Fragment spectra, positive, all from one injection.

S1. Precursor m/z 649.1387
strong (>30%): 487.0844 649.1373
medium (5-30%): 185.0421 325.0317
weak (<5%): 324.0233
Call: [M+Na]+ of C27H30O17; a weak lead is q-Gal-glu, O=c1c(OC2OC(CO)C(O)C(O)C2O)c(-c2ccc(O)c(O)c2)oc2cc(OC3OC(CO)C(O)C(O)C3O)cc(O)c12 or something close to it. Likely class: Flavonoids. Estimated probability 0.52. Retention 207 s.
Annotated peaks: m/z 649.1373 precursor; m/z 487.0844 C21H20NaO12+; m/z 325.0317 C15H10NaO7+; m/z 185.0421 C6H10NaO5+

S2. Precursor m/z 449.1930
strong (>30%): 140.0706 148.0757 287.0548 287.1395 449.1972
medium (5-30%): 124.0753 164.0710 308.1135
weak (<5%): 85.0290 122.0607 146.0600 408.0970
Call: Precursor loses C6H10O5 to 287.1395. Tentative formulas, best first: C22H29N2O8+ (score 0.76, explains 85%). If right, neutral C22H28N2O8, [M+H]+. Under C22H29N2O8+: main product ions: 308.1135 C15H18NO6+, 287.1395 C16H19N2O3+, 287.0548 C15H11O6+, 164.0710 C9H10NO2+, 148.0757 C9H10NO+, 140.0706 C7H10NO2+, 124.0753 C7H10NO+, 122.0607 C7H8NO+. Retention 203 s.

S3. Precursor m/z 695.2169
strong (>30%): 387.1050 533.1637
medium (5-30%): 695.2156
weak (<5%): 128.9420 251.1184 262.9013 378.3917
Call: Tentative composition C30H40NaO17+. Estimated probability 0.71. Retention 201 s.
Annotated peaks: m/z 695.2156 precursor; m/z 533.1637 C24H30NaO12+; m/z 387.1050 C18H20NaO8+

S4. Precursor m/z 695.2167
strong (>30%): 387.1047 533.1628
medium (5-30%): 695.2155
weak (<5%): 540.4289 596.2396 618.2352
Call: Tentative composition C30H40NaO17+. Estimated probability 0.81. Retention 202 s.
Annotated peaks: m/z 695.2155 precursor; m/z 533.1628 C24H30NaO12+; m/z 387.1047 C18H20NaO8+

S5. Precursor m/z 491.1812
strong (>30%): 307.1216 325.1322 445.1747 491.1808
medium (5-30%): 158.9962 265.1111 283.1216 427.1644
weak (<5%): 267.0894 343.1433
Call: Precursor loses CH2O2 to 445.1747, CH2O2 + H2O to 427.1644. Retention 202 s.

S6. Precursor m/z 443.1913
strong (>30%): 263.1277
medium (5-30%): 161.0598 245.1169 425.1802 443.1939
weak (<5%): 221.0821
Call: Tentative composition C21H31O10+. Estimated probability 0.83. Retention 209 s.
Annotated peaks: m/z 443.1939 precursor; m/z 425.1802 C21H29O9+ (loss of H2O); m/z 263.1277 C15H19O4+; m/z 245.1169 C15H17O3+; m/z 161.0598 C10H9O2+

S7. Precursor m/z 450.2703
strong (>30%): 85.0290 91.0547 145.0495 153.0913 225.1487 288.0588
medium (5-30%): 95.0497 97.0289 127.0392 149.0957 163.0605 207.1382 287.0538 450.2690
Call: C21H40NO9+; most likely C21H36O9 as [M+NH4]+. No structure assigned. This scan alone may not settle the call. Estimated probability 0.86. Retention 207 s.
Annotated peaks: m/z 450.2690 precursor; m/z 225.1487 C13H21O3+; m/z 207.1382 C13H19O2+; m/z 163.0605 C6H11O5+; m/z 153.0913 C9H13O2+; m/z 149.0957 C10H13O+; m/z 145.0495 C6H9O4+; m/z 127.0392 C6H7O3+; m/z 97.0289 C5H5O2+; m/z 95.0497 C6H7O+; m/z 91.0547 C7H7+; m/z 85.0290 C4H5O2+

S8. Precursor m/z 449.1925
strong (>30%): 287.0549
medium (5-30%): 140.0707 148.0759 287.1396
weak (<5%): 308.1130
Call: Precursor loses C6H10O5 to 287.1396. Tentative formulas, best first: C22H29N2O8+ (score 0.81, explains 88%). If right, neutral C22H28N2O8, [M+H]+. Under C22H29N2O8+: fragments: 287.1396 C16H19N2O3+, 287.0549 C15H11O6+, 148.0759 C9H10NO+, 140.0707 C7H10NO2+. Retention 201 s.

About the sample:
Organism: Phormium tenax
Instrument: Orbitrap Fusion
Material: leaf
Setting: botanical garden, adult live plants
Project: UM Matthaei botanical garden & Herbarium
